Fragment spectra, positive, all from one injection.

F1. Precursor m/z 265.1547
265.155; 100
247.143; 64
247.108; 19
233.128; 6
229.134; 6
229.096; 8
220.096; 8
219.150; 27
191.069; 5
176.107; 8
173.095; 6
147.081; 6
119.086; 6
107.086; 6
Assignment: The ion is C14H21N2O3+. RT = 120 s

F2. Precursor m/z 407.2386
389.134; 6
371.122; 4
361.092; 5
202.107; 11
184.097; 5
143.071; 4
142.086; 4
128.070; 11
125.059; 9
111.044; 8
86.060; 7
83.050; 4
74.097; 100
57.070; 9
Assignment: Tentative composition C18H35N2O8+. Another ion of the same compound would help confirm this. (p = 0.73). RT = 121 s.
Peak formulas, by exact mass: 57.070 C4H9+; 74.097 C4H12N+; 83.050 C5H7O+; 86.060 C4H8NO+; 111.044 C6H7O2+; 125.059 C7H9O2+; 128.070 C6H10NO2+; 142.086 C7H12NO2+; 143.071 C7H11O3+; 184.097 C9H14NO3+

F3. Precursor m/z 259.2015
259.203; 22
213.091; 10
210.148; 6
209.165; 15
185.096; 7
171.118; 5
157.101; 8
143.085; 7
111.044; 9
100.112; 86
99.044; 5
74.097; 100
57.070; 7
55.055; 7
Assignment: Tentatively 7-(6-aminohexylamino)-7-oxoheptanoic acid, NCCCCCCNC(=O)CCCCCC(=O)O (C13H26N2O3, [M+H]+). (p = 0.60). RT = 121 s.
Peak formulas, by exact mass: 55.055 C4H7+; 57.070 C4H9+; 74.097 C4H12N+; 99.044 C5H7O2+; 100.112 C6H14N+; 111.044 C6H7O2+; 209.165 C12H21N2O+; 259.203 C13H27N2O3+ (precursor)
Possible structures for C13H26N2O3 [M+H]+ (probability): 60% 7-(6-aminohexylamino)-7-oxoheptanoic acid, NCCCCCCNC(=O)CCCCCC(=O)O; 8% methyl 6-(6-aminohexylamino)-6-oxohexanoate, COC(=O)CCCCC(=O)NCCCCCCN; 32% something else

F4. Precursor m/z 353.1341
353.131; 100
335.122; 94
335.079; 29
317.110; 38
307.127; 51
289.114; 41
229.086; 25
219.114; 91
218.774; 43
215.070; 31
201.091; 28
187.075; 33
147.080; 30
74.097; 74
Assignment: Tentative composition C16H21N2O7+. This scan alone may not settle the call. (p = 0.71). RT = 121 s.
Peak formulas, by exact mass: 74.097 C4H12N+; 147.080 C10H11O+; 187.075 C12H11O2+; 201.091 C13H13O2+; 215.070 C13H11O3+; 219.114 C12H15N2O2+; 229.086 C14H13O3+; 353.131 C16H21N2O7+ (precursor)

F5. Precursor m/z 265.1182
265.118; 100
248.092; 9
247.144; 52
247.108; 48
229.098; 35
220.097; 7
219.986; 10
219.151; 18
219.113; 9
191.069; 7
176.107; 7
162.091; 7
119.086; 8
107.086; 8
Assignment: The ion is C13H17N2O4+. (p = 0.99). RT = 122 s.
Peak formulas, by exact mass: 107.086 C8H11+; 119.086 C9H11+; 162.091 C10H12NO+; 176.107 C11H14NO+; 219.113 C12H15N2O2+; 220.097 C12H14NO3+; 229.098 C13H13N2O2+; 247.108 C13H15N2O3+; 248.092 C13H14NO4+; 265.118 C13H17N2O4+ (precursor)

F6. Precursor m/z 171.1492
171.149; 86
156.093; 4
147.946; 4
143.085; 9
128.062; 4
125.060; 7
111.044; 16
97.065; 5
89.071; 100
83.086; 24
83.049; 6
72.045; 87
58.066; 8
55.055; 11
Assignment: Tentatively 3-Cyclohexyl-1,1-dimethylurea, CN(C)C(=O)NC1CCCCC1 (C9H18N2O, [M+H]+). (p = 0.51). RT = 123 s.
Peak formulas, by exact mass: 55.055 C4H7+; 58.066 C3H8N+; 72.045 C3H6NO+; 83.049 C5H7O+; 83.086 C6H11+; 89.071 C3H9N2O+; 97.065 C6H9O+; 171.149 C9H19N2O+ (precursor)
Possible structures for C9H18N2O [M+H]+ (probability): 51% 3-Cyclohexyl-1,1-dimethylurea, CN(C)C(=O)NC1CCCCC1; 49% something else

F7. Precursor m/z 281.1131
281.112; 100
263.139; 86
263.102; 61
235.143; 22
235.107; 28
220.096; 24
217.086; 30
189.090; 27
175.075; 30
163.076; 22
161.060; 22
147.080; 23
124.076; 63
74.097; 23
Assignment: C13H17N2O5+; most likely C13H16N2O5 as [M+H]+. No structure assigned. (p = 0.75). RT = 123 s.
Peak formulas, by exact mass: 74.097 C4H12N+; 124.076 C7H10NO+; 147.080 C10H11O+; 161.060 C10H9O2+; 163.076 C10H11O2+; 175.075 C11H11O2+; 189.090 C12H13O2+; 220.096 C12H14NO3+; 281.112 C13H17N2O5+ (precursor)

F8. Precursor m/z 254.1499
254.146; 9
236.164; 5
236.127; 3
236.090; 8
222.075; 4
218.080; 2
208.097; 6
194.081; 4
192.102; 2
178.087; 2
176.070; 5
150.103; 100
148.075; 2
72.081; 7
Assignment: Tentative composition C12H20N3O3+. Another ion of the same compound would help confirm this. (p = 0.81). RT = 126 s.
Peak formulas, by exact mass: 72.081 C4H10N+; 150.103 C8H12N3+; 176.070 C10H10NO2+; 194.081 C10H12NO3+; 208.097 C11H14NO3+

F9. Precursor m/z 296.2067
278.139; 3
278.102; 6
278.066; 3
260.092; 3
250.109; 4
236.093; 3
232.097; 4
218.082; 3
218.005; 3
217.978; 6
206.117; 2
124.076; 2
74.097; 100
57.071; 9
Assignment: Fragments with one fitting formula: 74.097 C4H12N+. Tentative formulas, best first: C13H30NO6+, score 0.28. RT = 126 s

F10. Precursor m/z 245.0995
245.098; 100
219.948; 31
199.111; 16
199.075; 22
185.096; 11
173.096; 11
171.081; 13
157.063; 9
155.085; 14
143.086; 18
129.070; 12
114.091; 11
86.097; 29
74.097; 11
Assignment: Fragments with one fitting formula: 143.086 C11H11+, 129.070 C10H9+, 114.091 C6H12NO+, 86.097 C5H12N+, 74.097 C4H12N+. Commonly read as 86.097 (leucine or isoleucine immonium), though other structures fit. RT = 128 s

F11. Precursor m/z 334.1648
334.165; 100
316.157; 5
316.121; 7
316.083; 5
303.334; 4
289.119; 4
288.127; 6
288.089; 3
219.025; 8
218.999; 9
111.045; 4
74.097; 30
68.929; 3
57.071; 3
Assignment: Tentative composition C18H24NO5+. This scan alone may not settle the call. RT = 129 s

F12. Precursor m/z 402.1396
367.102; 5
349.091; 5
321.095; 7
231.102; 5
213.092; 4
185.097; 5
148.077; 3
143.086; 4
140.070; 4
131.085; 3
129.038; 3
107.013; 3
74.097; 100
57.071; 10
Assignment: Tentative composition C17H24NO10+. Another ion of the same compound would help confirm this. (p = 0.77). RT = 129 s.
Peak formulas, by exact mass: 57.071 C4H9+; 74.097 C4H12N+; 185.097 C13H13O+; 213.092 C14H13O2+; 231.102 C14H15O3+; 367.102 C17H19O9+

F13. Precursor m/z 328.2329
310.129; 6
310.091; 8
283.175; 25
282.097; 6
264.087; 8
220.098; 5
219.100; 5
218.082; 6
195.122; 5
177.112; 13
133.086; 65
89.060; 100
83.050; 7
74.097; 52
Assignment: Tentative composition C14H34NO7+. This scan alone may not settle the call. (p = 0.76). RT = 131 s.
Peak formulas, by exact mass: 83.050 C5H7O+; 89.060 C4H9O2+; 133.086 C6H13O3+; 177.112 C8H17O4+; 283.175 C12H27O7+

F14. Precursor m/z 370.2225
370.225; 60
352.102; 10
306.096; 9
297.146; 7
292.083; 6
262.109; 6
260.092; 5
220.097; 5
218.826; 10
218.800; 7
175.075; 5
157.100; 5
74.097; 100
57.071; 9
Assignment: Tentative composition C19H32NO6+. (p = 0.73). RT = 131 s.
Peak formulas, by exact mass: 57.071 C4H9+; 74.097 C4H12N+; 175.075 C11H11O2+; 370.225 C19H32NO6+ (precursor)

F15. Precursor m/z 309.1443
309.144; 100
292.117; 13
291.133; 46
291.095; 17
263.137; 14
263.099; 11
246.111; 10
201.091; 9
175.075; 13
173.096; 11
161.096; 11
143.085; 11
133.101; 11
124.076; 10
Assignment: Tentative composition C15H21N2O5+. (p = 0.84). RT = 131 s.
Peak formulas, by exact mass: 124.076 C7H10NO+; 133.101 C10H13+; 143.085 C11H11+; 161.096 C11H13O+; 173.096 C12H13O+; 175.075 C11H11O2+; 201.091 C13H13O2+; 309.144 C15H21N2O5+ (precursor)

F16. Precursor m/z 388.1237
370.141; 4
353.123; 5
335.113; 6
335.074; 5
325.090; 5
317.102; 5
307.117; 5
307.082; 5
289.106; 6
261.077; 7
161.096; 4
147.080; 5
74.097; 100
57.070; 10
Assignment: Tentative composition C16H22NO10+. Another ion of the same compound would help confirm this. (p = 0.82). RT = 132 s.
Peak formulas, by exact mass: 57.070 C4H9+; 74.097 C4H12N+; 147.080 C10H11O+; 261.077 C14H13O5+; 307.082 C15H15O7+

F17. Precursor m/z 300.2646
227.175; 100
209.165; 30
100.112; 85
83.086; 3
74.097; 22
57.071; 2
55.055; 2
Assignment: Tentative formulas, best first: C16H34N3O2+, score 0.79. The first would be C16H33N3O2 as [M+H]+. If C16H34N3O2+: main product ions: 227.175 C12H23N2O2+, 100.112 C6H14N+, 74.097 C4H12N+. RT = 134 s

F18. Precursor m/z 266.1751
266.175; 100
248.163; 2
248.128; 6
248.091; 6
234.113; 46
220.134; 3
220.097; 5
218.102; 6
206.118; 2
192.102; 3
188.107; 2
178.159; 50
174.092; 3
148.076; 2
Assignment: The ion is C15H24NO3+. RT = 136 s

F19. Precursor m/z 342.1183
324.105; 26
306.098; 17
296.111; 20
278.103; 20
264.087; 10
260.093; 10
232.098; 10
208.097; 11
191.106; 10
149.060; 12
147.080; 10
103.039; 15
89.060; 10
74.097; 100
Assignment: C15H20NO8+; most likely C15H19NO8 as [M+H]+. No structure assigned. (p = 0.84). RT = 137 s.
Peak formulas, by exact mass: 74.097 C4H12N+; 89.060 C4H9O2+; 103.039 C4H7O3+; 147.080 C10H11O+; 149.060 C9H9O2+; 191.106 C12H15O2+; 208.097 C11H14NO3+; 232.098 C13H14NO3+; 260.093 C14H14NO4+; 264.087 C13H14NO5+; 278.103 C14H16NO5+; 306.098 C15H16NO6+

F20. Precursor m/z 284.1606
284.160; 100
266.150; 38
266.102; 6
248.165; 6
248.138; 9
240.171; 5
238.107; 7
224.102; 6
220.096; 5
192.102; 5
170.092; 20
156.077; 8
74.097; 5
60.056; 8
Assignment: Neutral losses: H2O to 266.150, CO2 to 240.171. Tentative formulas, best first: C13H22N3O4+, score 0.91. The first would be C13H21N3O4 as [M+H]+. If C13H22N3O4+: assigned ions: 266.150 C13H20N3O3+, 240.171 C12H22N3O2+, 238.107 C12H16NO4+, 220.096 C12H14NO3+, 192.102 C11H14NO2+, 170.092 C7H12N3O2+, 156.077 C6H10N3O2+, 74.097 C4H12N+. RT = 137 s

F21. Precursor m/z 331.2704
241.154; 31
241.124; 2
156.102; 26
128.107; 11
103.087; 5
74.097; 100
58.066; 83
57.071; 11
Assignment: Fragments with one fitting formula: 156.102 C8H14NO2+, 128.107 C7H14NO+, 74.097 C4H12N+. RT = 138 s

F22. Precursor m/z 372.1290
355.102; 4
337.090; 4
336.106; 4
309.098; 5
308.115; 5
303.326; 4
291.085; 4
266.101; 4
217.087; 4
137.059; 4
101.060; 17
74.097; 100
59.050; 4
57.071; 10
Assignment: Tentative composition C16H22NO9+. (p = 0.68). RT = 139 s.
Peak formulas, by exact mass: 57.071 C4H9+; 59.050 C3H7O+; 74.097 C4H12N+; 101.060 C5H9O2+; 309.098 C15H17O7+

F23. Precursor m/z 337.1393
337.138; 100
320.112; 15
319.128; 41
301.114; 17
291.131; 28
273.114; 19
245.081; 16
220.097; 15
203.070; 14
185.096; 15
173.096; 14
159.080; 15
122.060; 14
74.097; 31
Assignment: Fragments with one fitting formula: 173.096 C12H13O+, 122.060 C7H8NO+. RT = 139 s

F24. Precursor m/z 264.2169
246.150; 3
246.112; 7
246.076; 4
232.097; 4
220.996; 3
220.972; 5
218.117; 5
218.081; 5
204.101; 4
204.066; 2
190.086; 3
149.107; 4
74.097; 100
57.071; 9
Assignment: Tentative composition C13H30NO4+. (p = 0.72). RT = 141 s.
Peak formulas, by exact mass: 57.071 C4H9+; 74.097 C4H12N+

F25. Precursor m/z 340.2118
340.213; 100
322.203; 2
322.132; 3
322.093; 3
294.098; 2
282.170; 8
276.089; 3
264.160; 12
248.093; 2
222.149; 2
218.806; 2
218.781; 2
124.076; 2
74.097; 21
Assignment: Tentative composition C18H30NO5+. (p = 0.76). RT = 142 s.
Peak formulas, by exact mass: 74.097 C4H12N+; 124.076 C7H10NO+; 222.149 C13H20NO2+; 264.160 C15H22NO3+; 282.170 C15H24NO4+; 322.203 C18H28NO4+; 340.213 C18H30NO5+ (precursor)

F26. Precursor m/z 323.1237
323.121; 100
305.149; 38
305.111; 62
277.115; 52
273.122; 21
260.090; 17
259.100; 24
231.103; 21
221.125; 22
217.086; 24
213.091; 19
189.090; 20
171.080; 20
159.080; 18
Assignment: No confident match or formula. RT = 143 s

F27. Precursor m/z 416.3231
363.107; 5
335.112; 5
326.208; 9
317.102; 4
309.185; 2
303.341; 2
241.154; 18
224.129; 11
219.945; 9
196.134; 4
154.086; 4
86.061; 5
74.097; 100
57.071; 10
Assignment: Fragments with one fitting formula: 74.097 C4H12N+. RT = 143 s

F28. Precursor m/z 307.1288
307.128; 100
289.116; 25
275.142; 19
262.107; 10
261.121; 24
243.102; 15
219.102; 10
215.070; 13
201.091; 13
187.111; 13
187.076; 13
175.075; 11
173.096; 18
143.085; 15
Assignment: Tentative composition C15H19N2O5+. This scan alone may not settle the call. (p = 0.80). RT = 144 s.
Peak formulas, by exact mass: 143.085 C11H11+; 173.096 C12H13O+; 175.075 C11H11O2+; 187.076 C12H11O2+; 187.111 C13H15O+; 201.091 C13H13O2+; 215.070 C13H11O3+; 219.102 C13H15O3+; 262.107 C14H16NO4+; 307.128 C15H19N2O5+ (precursor)

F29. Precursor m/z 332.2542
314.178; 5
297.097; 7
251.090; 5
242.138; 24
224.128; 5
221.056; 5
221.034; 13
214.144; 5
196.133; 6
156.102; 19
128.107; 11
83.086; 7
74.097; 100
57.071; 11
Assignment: Tentative composition C16H34N3O4+. Another ion of the same compound would help confirm this. (p = 0.54). RT = 144 s.
Peak formulas, by exact mass: 57.071 C4H9+; 74.097 C4H12N+; 83.086 C6H11+; 128.107 C7H14NO+; 156.102 C8H14NO2+; 214.144 C11H20NO3+

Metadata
Source given for the study: environmental samples
Instrument: Q Exactive
Preparation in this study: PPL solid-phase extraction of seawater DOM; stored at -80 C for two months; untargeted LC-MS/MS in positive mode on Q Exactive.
Setting: CTD cast seawater
Material: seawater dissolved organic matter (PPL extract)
Method: LC-MS/MS positive mode, Q Exactive
Project: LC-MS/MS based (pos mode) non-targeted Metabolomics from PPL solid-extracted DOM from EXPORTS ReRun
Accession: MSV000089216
